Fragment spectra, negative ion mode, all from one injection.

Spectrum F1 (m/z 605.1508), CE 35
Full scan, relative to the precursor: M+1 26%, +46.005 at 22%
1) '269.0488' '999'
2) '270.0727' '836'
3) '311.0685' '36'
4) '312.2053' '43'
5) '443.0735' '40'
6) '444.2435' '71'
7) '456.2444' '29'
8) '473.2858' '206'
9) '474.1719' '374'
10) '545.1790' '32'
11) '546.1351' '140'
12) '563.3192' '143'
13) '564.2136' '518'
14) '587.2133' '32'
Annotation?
Ion formula probably C28H29O15-. A better scan would help confirm this. RT = 52.3 min

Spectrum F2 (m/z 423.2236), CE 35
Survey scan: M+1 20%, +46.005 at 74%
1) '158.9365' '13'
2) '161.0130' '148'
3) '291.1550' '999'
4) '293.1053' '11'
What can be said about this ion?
Composition C19H35O10-; not identified further. A better scan would help confirm this. Some main peaks are unassigned, so the spectrum may be mixed. RT = 52.3 min

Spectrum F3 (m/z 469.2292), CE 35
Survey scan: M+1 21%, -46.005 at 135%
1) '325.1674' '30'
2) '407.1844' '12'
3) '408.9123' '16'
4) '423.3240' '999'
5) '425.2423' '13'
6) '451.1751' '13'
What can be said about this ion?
Composition C20H37O12-; not identified further. This ion alone may not settle the call. Some main peaks are unassigned, so the spectrum may be mixed. RT = 52.3 min

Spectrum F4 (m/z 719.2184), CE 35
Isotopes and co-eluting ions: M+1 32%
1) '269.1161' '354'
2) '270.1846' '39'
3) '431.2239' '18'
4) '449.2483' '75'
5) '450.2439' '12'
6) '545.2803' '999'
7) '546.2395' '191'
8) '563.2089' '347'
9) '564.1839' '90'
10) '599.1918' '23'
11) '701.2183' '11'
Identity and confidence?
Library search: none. Ranked ion formulas (unconfirmed): C26H45N2O17P2- (97% of fragment height). RT = 52.5 min

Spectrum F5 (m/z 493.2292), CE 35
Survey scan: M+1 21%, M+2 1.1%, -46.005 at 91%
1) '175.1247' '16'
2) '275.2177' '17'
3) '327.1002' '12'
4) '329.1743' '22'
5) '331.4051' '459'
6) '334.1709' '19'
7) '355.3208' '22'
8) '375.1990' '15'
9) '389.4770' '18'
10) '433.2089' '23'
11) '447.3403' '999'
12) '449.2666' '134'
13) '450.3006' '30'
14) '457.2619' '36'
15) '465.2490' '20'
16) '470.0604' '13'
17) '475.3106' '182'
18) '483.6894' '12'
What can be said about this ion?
Ion formula probably C22H37O12-. A better scan would help confirm this. Some main peaks are unassigned, so the spectrum may be mixed. RT = 52.5 min

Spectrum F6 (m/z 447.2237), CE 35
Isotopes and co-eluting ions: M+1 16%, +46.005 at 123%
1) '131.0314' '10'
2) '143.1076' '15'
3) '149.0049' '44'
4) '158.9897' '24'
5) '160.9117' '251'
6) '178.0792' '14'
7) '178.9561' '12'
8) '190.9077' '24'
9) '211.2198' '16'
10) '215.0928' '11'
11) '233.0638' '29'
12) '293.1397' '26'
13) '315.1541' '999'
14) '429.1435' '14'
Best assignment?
Ion formula probably C21H35O10-. This ion alone may not settle the call. Some main peaks are unassigned, so the spectrum may be mixed. RT = 52.5 min

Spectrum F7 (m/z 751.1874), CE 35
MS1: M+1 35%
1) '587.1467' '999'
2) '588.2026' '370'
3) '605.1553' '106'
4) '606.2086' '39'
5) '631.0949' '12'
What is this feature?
Composition C37H35O17-; not identified further. A better scan would help confirm this. Some main peaks are unassigned, so the spectrum may be mixed. RT = 53.1 min

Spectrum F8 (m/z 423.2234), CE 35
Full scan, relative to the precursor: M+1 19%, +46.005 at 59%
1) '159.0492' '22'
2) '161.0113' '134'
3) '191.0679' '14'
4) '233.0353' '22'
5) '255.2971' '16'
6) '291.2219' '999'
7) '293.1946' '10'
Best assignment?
Ion formula probably C19H35O10-. A better scan would help confirm this. Some main peaks are unassigned, so the spectrum may be mixed. RT = 53.4 min

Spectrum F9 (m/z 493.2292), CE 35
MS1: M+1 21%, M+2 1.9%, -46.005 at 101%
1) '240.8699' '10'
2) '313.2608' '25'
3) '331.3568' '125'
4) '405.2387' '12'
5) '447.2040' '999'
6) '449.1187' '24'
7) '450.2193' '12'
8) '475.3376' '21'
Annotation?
Ion formula probably C22H37O12-. This ion alone may not settle the call. Some main peaks are unassigned, so the spectrum may be mixed. RT = 53.4 min

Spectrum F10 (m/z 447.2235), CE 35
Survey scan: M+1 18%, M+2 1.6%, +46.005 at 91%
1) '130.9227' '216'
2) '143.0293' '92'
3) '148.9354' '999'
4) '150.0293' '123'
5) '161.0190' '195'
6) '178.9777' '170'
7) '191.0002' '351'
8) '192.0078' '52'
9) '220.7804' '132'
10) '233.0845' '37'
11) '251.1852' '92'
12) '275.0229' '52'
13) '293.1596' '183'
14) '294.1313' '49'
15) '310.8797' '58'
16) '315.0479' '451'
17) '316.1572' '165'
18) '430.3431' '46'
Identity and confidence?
Ion formula probably C21H35O10-. A better scan would help confirm this. Some main peaks are unassigned, so the spectrum may be mixed. RT = 53.5 min

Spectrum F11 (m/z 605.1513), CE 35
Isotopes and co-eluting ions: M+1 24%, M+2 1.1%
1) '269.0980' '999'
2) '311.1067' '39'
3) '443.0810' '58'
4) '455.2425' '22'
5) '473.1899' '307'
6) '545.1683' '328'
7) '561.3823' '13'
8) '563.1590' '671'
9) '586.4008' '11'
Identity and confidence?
Ion formula probably C28H29O15-. A better scan would help confirm this. Confidence 0.77. RT = 53.6 min.
Fragment ions: 269.0980 C20H13O-

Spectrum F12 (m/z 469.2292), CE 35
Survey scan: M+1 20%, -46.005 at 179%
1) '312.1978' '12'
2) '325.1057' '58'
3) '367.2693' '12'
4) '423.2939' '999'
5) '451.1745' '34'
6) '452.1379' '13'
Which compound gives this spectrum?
Ion formula probably C20H37O12-. A better scan would help confirm this. Some main peaks are unassigned, so the spectrum may be mixed. RT = 53.9 min

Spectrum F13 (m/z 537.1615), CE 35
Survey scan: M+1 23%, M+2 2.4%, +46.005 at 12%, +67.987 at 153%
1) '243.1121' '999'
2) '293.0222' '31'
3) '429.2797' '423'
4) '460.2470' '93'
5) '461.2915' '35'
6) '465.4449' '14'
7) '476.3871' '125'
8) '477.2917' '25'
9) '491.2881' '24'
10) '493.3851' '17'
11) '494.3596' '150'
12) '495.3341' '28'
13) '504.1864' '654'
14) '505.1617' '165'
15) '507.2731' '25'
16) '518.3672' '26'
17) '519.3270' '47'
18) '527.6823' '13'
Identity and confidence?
Ion formula probably C25H29O13-. A better scan would help confirm this. Some main peaks are unassigned, so the spectrum may be mixed. RT = 54.0 min

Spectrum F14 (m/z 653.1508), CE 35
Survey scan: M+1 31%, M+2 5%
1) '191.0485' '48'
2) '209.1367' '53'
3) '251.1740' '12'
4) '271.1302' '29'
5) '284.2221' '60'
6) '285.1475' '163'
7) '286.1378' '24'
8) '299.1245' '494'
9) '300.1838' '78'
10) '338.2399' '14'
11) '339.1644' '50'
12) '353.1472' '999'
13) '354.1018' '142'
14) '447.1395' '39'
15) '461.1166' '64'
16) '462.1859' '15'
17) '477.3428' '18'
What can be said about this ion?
Ion formula probably C32H28F3N4O4S2-. A better scan would help confirm this. Confidence 0.73. RT = 54.3 min.
Possible structures for C32H29F3N4O4S2 [M-H]- (probability): CCCCc1nn(-c2ccccc2C(F)(F)F)c(=O)n1Cc1ccc(-c2ccccc2S(=O)(=O)NC(=O)c2sccc2C)cc1 0.19; CCCCc1nn(-c2ccccc2C(F)(F)F)c(=O)n1Cc1ccc(-c2ccccc2S(=O)(=O)NC(=O)c2ccc(C)s2)cc1 0.06; other 0.75

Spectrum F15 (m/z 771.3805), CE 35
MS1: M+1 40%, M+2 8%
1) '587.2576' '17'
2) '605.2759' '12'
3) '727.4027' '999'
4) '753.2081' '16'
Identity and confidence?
Ion formula probably C38H59O16-. A better scan would help confirm this. Some main peaks are unassigned, so the spectrum may be mixed. RT = 54.7 min

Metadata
Listed for the study as a whole: Petroselinum crispum, blank sample
Mass spectrometer: LTQ-FT (Thermo Fisher Scientific)
Sample metadata: organism: Petroselinum crispum; treatment: greenhouse grown, 34S labeled; tissue: shoot; cultivar: Paramount
Study: LC-MS analysis of parsley
